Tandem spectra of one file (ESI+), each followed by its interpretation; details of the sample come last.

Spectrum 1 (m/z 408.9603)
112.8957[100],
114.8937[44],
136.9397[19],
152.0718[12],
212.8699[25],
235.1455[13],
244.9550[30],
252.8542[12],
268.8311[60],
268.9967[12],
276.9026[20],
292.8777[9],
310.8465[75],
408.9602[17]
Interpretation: Likely inorganic or metal-containing ion. (p = 0.80). Retention 22 s.

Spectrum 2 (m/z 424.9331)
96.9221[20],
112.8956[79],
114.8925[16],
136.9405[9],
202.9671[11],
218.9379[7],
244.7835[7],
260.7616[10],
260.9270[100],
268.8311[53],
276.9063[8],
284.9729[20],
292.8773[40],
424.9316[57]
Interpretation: Likely inorganic or metal-containing ion. (p = 0.80). Retention 22 s.

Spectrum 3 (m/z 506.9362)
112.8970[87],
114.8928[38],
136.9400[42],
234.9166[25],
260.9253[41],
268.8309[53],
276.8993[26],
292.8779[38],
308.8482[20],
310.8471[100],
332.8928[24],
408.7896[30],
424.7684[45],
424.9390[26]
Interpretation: Likely inorganic or metal-containing ion. (p = 0.80). Retention 23 s.

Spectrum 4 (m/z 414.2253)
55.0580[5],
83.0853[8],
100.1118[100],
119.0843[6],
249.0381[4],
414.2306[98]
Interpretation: Fragments with one fitting formula: 100.1118 C6H14N+, 83.0853 C6H11+. Candidate ion formulas, none certain: C17H37NO8P+, score 0.35; C24H32NO5+, score 0.19. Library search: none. Retention 38 s.

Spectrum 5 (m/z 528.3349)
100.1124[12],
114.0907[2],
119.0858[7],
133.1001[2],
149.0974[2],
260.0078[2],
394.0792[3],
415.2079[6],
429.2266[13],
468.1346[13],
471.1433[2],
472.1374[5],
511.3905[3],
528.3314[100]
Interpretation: Fragments with one fitting formula: 119.0858 C9H11+, 100.1124 C6H14N+. No formula scored well. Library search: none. Retention 51 s.

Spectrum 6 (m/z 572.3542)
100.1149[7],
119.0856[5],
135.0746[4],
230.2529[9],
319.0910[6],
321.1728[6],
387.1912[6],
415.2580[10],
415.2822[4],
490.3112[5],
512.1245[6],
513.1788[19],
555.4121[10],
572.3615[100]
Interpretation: Best ion formula, uncertain: C33H50NO7+. The call may need more than this one scan. Retention 56 s.

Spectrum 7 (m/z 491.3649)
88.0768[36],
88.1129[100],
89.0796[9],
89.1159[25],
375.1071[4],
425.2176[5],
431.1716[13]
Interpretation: Fragments with one fitting formula: 88.1129 C5H14N+, 88.0768 C4H10NO+. Candidate ion formulas, none certain: C29H51N2O2S+, score 0.08. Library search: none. Retention 89 s.

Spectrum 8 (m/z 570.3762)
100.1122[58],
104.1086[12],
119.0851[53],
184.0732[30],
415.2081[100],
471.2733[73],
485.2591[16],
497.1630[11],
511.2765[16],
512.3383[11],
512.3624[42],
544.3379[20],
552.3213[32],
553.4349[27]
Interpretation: Fragments with one fitting formula: 119.0851 C9H11+, 100.1122 C6H14N+. No formula scored well. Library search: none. Retention 104 s.

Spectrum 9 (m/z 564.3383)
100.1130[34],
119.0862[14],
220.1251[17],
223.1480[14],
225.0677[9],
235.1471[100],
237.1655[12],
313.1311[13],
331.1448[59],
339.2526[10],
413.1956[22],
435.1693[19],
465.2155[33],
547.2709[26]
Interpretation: Fragments with one fitting formula: 119.0862 C9H11+, 100.1130 C6H14N+. No formula scored well. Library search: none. Retention 107 s.

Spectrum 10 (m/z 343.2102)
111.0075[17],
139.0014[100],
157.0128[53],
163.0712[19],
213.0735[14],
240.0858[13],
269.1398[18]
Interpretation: Best ion formula, uncertain: C18H31O6+. This scan alone may not settle the call. Retention 111 s.

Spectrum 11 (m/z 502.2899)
88.0703[10],
88.1104[7],
100.1091[15],
104.1074[6] C5H14NO+,
109.0958[3],
339.2904[11] C21H39O3+,
376.9814[6],
401.1927[4],
415.2135[4],
443.2540[100],
459.2309[12],
459.2491[21] C21H41NaO7P+ (loss of C2H5N),
502.2833[58]
Interpretation: A weak lead: LPE 18:1, C23H46NO7P, [M+Na]+. This scan alone may not settle the call. (p = 0.69). Retention 114 s.

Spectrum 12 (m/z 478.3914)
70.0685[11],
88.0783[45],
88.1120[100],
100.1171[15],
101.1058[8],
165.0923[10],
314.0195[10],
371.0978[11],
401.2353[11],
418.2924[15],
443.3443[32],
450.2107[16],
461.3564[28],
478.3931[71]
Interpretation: Composition C29H52NO4+; not identified further. This scan alone may not settle the call. Retention 178 s.

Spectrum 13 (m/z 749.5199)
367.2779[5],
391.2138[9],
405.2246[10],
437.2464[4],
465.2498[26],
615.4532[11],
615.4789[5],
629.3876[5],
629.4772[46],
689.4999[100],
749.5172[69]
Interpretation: Mass differences fit C2H4O2 to 689.4999. Candidate ion formulas, none certain: C42H74N2O7P+, score 0.08. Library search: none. Retention 189 s.

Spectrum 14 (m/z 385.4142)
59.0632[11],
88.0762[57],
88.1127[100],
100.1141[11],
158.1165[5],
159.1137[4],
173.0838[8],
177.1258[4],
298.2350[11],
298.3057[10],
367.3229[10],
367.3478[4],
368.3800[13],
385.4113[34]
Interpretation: Fragments with one fitting formula: 88.1127 C5H14N+, 88.0762 C4H10NO+. Candidate ion formulas, none certain: C24H53N2O+, score 0.16. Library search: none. Retention 216 s.

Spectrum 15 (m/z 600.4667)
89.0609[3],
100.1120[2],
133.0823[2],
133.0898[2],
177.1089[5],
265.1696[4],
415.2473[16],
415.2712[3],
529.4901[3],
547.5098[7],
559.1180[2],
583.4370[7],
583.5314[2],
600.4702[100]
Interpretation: Composition C30H66NO10+; not identified further. Retention 220 s.

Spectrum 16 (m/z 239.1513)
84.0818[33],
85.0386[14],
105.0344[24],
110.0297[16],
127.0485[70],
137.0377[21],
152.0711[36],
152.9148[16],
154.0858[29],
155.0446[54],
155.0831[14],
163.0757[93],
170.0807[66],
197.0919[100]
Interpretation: Fragments with one fitting formula: 152.0711 C8H10NO2+, 84.0818 C5H10N+. No formula scored well. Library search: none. Retention 224 s.

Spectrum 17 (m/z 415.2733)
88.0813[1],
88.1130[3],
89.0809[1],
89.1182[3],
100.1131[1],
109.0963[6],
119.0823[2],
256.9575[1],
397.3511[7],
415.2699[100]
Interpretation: Fragments with one fitting formula: 100.1131 C6H14N+, 88.1130 C5H14N+. No formula scored well. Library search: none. Retention 242 s.

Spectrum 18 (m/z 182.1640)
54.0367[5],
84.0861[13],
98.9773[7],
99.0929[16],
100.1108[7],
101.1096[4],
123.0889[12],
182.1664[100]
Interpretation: Best ion formula, uncertain: C10H20N3+. This scan alone may not settle the call. Retention 303 s.

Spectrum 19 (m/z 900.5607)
623.4995[100],
883.5295[16] C47H80O13P+ (loss of NH3)
Interpretation: Ion C47H83NO13P+, likely [M+NH4]+ of C47H79O13P; structure open. Class: Glycerophospholipids. (p = 0.90). Retention 307 s.

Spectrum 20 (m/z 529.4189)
59.0609[100] C2H7N2+,
469.3050[22],
529.4261[79] C29H57N2O6+ precursor
Interpretation: Best ion formula, uncertain: C29H57N2O6+. This ion alone may not settle the call. (p = 0.78). Retention 308 s.

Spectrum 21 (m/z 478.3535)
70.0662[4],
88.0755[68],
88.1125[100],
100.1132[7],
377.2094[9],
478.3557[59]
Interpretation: Fragments with one fitting formula: 100.1132 C6H14N+, 88.1125 C5H14N+, 88.0755 C4H10NO+. Candidate ion formulas, none certain: C28H48NO5+, score 0.38. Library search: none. Retention 327 s.

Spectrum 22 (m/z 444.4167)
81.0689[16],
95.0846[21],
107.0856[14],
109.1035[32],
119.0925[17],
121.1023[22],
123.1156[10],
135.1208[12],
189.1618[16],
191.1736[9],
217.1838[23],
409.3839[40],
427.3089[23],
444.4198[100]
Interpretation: Fragments with one fitting formula: 121.1023 C9H13+, 107.0856 C8H11+. No formula scored well. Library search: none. Retention 400 s.

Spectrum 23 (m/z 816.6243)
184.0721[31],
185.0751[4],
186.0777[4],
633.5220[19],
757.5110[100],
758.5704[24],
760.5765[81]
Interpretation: Best ion formula, uncertain: C47H88NNaO6P+. This ion alone may not settle the call. Retention 426 s.

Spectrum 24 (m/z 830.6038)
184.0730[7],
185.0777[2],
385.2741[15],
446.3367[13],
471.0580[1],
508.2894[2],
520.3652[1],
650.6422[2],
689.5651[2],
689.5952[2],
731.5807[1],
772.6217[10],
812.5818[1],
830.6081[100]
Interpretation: Composition C49H85NO7P+; not identified further. Retention 462 s.

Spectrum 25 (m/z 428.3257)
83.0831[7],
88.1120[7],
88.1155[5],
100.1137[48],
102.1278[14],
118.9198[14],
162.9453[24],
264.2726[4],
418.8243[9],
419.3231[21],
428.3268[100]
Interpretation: Fragments with one fitting formula: 102.1278 C6H16N+, 88.1120 C5H14N+. No formula scored well. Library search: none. Retention 492 s.

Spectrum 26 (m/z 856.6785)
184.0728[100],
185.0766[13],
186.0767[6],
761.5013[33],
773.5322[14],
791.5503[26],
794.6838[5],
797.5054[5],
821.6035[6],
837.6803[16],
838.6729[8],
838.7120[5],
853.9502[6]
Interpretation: Best ion formula, uncertain: C49H95NO8P+. Retention 499 s.

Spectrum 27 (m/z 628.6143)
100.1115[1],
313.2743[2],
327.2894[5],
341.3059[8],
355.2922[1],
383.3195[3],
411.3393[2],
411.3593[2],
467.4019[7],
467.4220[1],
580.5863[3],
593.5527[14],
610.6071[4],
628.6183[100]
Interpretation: Mass differences fit H2O to 610.6071. Fragments with one fitting formula: 100.1115 C6H14N+. No formula scored well. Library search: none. Retention 508 s.

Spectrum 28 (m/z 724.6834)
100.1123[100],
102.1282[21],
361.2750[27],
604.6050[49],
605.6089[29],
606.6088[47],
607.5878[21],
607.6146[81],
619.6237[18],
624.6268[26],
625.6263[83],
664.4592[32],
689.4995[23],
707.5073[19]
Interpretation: Fragments with one fitting formula: 102.1282 C6H16N+, 100.1123 C6H14N+. No formula scored well. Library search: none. Retention 509 s.

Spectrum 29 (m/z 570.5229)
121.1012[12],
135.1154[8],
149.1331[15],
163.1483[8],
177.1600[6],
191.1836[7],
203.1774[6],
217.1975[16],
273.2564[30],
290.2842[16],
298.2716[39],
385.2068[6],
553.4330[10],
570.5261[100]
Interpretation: Fragments with one fitting formula: 163.1483 C12H19+, 149.1331 C11H17+, 121.1012 C9H13+. No formula scored well. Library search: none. Retention 528 s.

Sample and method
Source: Homo sapiens
Study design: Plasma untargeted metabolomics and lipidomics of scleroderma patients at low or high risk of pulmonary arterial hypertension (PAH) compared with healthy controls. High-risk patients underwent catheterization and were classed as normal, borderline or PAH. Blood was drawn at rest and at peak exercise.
Treatment: peak exercise
Clinical group: scleroderma with PAH
Material: plasma
Method: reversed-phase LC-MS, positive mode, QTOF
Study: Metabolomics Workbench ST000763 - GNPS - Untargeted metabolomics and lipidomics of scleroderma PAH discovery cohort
